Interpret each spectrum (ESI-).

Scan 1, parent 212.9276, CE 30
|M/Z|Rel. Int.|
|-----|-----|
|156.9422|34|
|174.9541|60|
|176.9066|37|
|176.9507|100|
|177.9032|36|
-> Reads as inorganic or metal-containing ion. RT = 44 s

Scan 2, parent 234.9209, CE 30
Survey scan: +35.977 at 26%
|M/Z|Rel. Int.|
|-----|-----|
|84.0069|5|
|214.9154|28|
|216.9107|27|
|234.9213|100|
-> Reads as inorganic or metal-containing ion. This scan alone may not settle the call. RT = 44 s

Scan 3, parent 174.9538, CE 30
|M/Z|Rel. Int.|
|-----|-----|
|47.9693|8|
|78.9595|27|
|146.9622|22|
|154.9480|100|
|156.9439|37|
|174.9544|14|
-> Mass differences fit H2O to 156.9439, HF to 154.9480. No confident formula. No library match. The spectrum may be mixed. RT = 44 s

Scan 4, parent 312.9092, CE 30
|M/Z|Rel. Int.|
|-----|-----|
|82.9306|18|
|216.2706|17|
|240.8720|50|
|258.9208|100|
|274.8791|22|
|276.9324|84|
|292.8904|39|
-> Reads as inorganic or metal-containing ion. RT = 44 s

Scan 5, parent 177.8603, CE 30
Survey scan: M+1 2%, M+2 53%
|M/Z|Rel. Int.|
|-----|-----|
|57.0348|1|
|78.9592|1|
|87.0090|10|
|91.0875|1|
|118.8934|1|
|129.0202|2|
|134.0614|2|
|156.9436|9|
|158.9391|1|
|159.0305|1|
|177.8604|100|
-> No confident formula. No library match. RT = 45 s

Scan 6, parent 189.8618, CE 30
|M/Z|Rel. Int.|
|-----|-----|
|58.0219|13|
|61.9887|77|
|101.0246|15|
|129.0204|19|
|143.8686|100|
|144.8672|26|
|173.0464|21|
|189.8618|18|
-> Reads as inorganic or metal-containing ion. RT = 46 s

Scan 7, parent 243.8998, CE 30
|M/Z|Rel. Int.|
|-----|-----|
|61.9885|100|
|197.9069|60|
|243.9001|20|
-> Reads as inorganic or metal-containing ion. This scan alone may not settle the call. RT = 46 s

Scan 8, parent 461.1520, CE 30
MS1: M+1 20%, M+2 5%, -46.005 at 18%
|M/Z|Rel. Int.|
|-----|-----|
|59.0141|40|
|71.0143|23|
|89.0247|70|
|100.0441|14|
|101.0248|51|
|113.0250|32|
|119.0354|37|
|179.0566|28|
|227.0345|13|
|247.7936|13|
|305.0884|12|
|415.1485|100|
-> The ion is C16H29O15-. RT = 47 s.
Peaks:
  179.0566 = C6H11O6-
  119.0354 = C4H7O4-
  113.0250 = C5H5O3-
  101.0248 = C4H5O3-
  89.0247 = C3H5O3-
  71.0143 = C3H3O2-
  59.0141 = C2H3O2-

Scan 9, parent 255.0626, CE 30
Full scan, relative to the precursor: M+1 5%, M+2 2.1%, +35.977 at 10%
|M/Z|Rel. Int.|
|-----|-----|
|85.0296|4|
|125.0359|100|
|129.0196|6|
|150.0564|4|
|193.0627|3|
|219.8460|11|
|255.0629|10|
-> [M-H]- of C10H12N2O6; a weak lead is Cc1cn(C2CC(O)C(C(=O)O)O2)c(=O)[nH]c1=O or something close to it. RT = 47 s.
Chance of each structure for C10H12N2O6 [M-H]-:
  Cc1cn(C2CC(O)C(C(=O)O)O2)c(=O)[nH]c1=O 0.36
  Cc1cn(C2CC3OOOCC3O2)c(=O)[nH]c1=O 0.11
  Cc1cn(C2OC(CO)=C(O)C2O)c(=O)[nH]c1=O 0.06
  other 0.47
Peaks:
  255.0629 = C10H11N2O6- (precursor)
  129.0196 = C5H5O4- loss of C5H6N2O2
  125.0359 = C5H5N2O2- loss of C5H6O4

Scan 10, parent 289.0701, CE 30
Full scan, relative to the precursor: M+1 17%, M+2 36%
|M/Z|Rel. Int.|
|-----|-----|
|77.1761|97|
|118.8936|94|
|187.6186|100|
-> The ion is C9H18ClO8-. This ion alone may not settle the call. Much of the strong signal is not assigned to this ion. RT = 47 s

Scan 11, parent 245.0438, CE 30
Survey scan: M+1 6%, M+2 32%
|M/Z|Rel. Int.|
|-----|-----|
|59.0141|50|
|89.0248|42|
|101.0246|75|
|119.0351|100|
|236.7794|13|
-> Formula candidates: C6H14O8P- 0.63; C7H14ClO7- 0.30. The first would be C6H15O8P as [M-H]-. If C6H14O8P-: fragment formulas: 119.0351 C4H7O4-, 101.0246 C4H5O3-, 89.0248 C3H5O3-, 59.0141 C2H3O2-. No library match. RT = 48 s

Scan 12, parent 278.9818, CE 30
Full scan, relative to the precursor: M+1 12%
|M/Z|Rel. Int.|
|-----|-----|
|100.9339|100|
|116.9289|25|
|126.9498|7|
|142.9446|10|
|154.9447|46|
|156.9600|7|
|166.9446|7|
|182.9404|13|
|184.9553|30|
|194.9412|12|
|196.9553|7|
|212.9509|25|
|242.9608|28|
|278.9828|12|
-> Reads as inorganic or metal-containing ion. RT = 48 s

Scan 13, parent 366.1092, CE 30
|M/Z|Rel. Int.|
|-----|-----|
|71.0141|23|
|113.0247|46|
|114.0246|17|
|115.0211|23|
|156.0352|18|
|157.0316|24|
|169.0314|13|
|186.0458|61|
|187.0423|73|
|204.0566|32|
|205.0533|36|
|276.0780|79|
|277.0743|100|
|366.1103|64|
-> Mass differences fit C6H10O5 to 204.0566, C6H12O6 to 186.0458. No confident formula. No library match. RT = 48 s

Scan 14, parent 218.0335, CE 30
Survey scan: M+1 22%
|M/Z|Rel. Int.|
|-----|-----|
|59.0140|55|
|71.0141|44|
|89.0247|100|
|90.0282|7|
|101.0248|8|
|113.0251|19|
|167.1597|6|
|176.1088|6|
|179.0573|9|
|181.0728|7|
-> No confident formula. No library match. RT = 48 s

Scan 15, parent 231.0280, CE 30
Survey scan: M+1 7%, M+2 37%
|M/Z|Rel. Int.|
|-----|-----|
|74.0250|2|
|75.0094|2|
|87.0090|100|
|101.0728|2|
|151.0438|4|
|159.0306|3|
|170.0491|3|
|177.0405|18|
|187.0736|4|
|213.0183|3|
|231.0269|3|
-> [M+Cl]- of C6H12O7; a weak lead is Gluconic acid, O=C(O)C(O)C(O)C(O)C(O)CO or something close to it. RT = 48 s.
Chance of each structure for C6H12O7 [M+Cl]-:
  Gluconic acid, O=C(O)C(O)C(O)C(O)C(O)CO 0.61
  other 0.39
Peaks:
  231.0269 = C6H12ClO7- (precursor)
  177.0405 = C6H9O6- loss of H3ClO
  87.0090 = C3H3O3- loss of C3H9ClO4

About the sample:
Mass spectrometer: Thermo Orbitrap Exploris 120
Preparation in this study: Milk culture extracted with methanol and methyl tert-butyl ether, filtered 0.22 um; reversed-phase UHPLC (HSS T3) on Orbitrap, full scan m/z 70-1050, positive and negative ESI; Compound Discoverer.
Sample metadata: material: sterilized milk culture; method: negative ion mode; group: thermophile; treatment: thermophilic isolate inoculated, 55 C for 48 hours; strain: isolate CR2
Title: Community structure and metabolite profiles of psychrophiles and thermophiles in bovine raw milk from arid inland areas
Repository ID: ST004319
